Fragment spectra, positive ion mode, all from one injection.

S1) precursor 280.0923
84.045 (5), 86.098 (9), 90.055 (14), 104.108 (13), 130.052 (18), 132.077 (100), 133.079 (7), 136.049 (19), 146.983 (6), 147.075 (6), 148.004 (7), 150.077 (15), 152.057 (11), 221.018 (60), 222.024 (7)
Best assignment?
The ion is C8H20NNaO6P+. This scan alone may not settle the call. Eluted at 15 s.

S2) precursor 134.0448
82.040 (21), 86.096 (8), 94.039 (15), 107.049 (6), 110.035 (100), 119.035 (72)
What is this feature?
Fragments with one fitting formula: 119.035 C5H3N4+, 82.040 C3H4N3+. Eluted at 21 s.

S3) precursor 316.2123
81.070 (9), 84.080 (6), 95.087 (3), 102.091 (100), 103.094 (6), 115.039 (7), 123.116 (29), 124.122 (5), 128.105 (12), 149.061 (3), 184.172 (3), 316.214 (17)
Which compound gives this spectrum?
Ion C16H30NO5+, likely [M+H]+ of C16H29NO5; structure open. Class: Fatty Acyls. This scan alone may not settle the call. Eluted at 146 s.
Peaks: 316.214: C16H30NO5+ precursor; 115.039: C5H7O3+; 102.091: C5H12NO+; 84.080: C5H10N+; 81.070: C6H9+
Candidates for C16H29NO5 [M+H]+, with the chance of each: COC(=O)CCC(=O)OCCN1C(C)(C)CC(O)CC1(C)C 9%; CC1(C)CC(OC(=O)CCCC(=O)O)CC(C)(C)N1CCO (in silico) 3%; COC(=O)CCC(=O)OC1CC(C)(C)N(CCO)C(C)(C)C1 (in silico) 3%; not listed 85%

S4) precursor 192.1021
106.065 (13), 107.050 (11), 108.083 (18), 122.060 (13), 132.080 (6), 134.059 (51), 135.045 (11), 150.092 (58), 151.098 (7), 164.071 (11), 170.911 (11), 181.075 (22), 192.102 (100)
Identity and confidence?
The ion is C11H14NO2+. This scan alone may not settle the call. Eluted at 152 s.
Peaks: 192.102: C11H14NO2+ precursor; 164.071: C9H10NO2+; 150.092: C9H12NO+; 134.059: C8H8NO+; 122.060: C7H8NO+; 107.050: C7H7O+; 106.065: C7H8N+

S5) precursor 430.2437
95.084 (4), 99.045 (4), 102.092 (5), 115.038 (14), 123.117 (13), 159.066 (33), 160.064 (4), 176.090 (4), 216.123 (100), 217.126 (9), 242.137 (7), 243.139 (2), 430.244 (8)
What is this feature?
Likely COC(=O)CCC(=O)OCCN1C(C)(C)CC(OC(=O)CCC(=O)OC)CC1(C)C (C21H35NO8, [M+H]+). Class: Carboxylic acids and derivatives. Eluted at 205 s.
Peaks: 430.244: C21H36NO8+ precursor; 216.123: C10H18NO4+; 159.066: C7H11O4+ from *CCOC(=O)CCC(=O)OC; 123.117: C9H15+; 115.038: C5H7O3+ from *C(=O)CCC(=O)OC; 102.092: C5H12NO+
Candidates for C21H35NO8 [M+H]+, with the chance of each: COC(=O)CCC(=O)OCCN1C(C)(C)CC(OC(=O)CCC(=O)OC)CC1(C)C 78%; not listed 22%

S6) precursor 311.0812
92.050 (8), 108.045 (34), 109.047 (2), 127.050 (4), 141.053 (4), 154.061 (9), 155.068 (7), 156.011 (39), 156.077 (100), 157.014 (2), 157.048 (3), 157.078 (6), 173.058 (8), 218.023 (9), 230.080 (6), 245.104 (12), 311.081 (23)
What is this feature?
Likely Sulfadimethoxine, COc1cc(NS(=O)(=O)c2ccc(N)cc2)nc(OC)n1 (C12H14N4O4S, [M+H]+). Class: Benzene and substituted derivatives. Eluted at 233 s.
Peaks: 311.081: C12H15N4O4S+ precursor; 245.104: C12H13N4O2+; 218.023: C6H8N3O4S+ from *S(=O)(=O)Nc1cc(OC)nc(OC)n1; 156.077: C6H10N3O2+ from *Nc1cc(OC)nc(OC)n1; 156.011: C6H6NO2S+ from *S(=O)(=O)c1ccc(N)cc1; 154.061: C6H8N3O2+ from *Nc1cc(OC)nc(OC)n1; 108.045: C6H6NO+; 92.050: C6H6N+ from *c1ccc(N)cc1
Candidates for C12H14N4O4S [M+H]+, with the chance of each: Sulfadimethoxine, COc1cc(NS(=O)(=O)c2ccc(N)cc2)nc(OC)n1 79%; sulphamoprine, COc1cc(OC)nc(NS(=O)(=O)c2ccc(N)cc2)n1 9%; Sulfadoxine, COc1ncnc(NS(=O)(=O)c2ccc(N)cc2)c1OC 5%; not listed 7%

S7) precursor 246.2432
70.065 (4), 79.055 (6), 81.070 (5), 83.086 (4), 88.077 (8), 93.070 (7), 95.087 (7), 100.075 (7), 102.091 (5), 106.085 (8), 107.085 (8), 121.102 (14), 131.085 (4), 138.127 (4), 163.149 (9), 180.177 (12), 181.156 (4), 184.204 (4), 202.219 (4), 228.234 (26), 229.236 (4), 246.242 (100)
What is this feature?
The ion is C14H32NO2+. Eluted at 274 s.

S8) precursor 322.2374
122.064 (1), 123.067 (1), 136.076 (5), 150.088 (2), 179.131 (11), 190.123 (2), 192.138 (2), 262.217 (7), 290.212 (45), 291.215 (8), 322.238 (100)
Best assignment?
Tentatively methyl 12-(5-hydroxy-6-methyl-2-pyridinyl)dodecanoate, COC(=O)CCCCCCCCCCCc1ccc(O)c(C)n1 or a related isomer (C19H31NO3, [M+H]+). Eluted at 288 s.
Peaks: 322.238: C19H32NO3+ precursor; 290.212: C18H28NO2+; 262.217: C17H28NO+; 192.138: C12H18NO+; 179.131: C11H17NO+•; 136.076: C8H10NO+
Candidates for C19H31NO3 [M+H]+, with the chance of each: methyl 12-(5-hydroxy-6-methyl-2-pyridinyl)dodecanoate, COC(=O)CCCCCCCCCCCc1ccc(O)c(C)n1 27%; not listed 73%

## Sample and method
Species: Mus musculus
Mass spectrometer: impact
Study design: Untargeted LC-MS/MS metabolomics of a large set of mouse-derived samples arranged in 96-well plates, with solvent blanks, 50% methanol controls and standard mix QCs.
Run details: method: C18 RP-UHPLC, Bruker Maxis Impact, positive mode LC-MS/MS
Keywords: GNPS, Metabolomics, mus musculus
MassIVE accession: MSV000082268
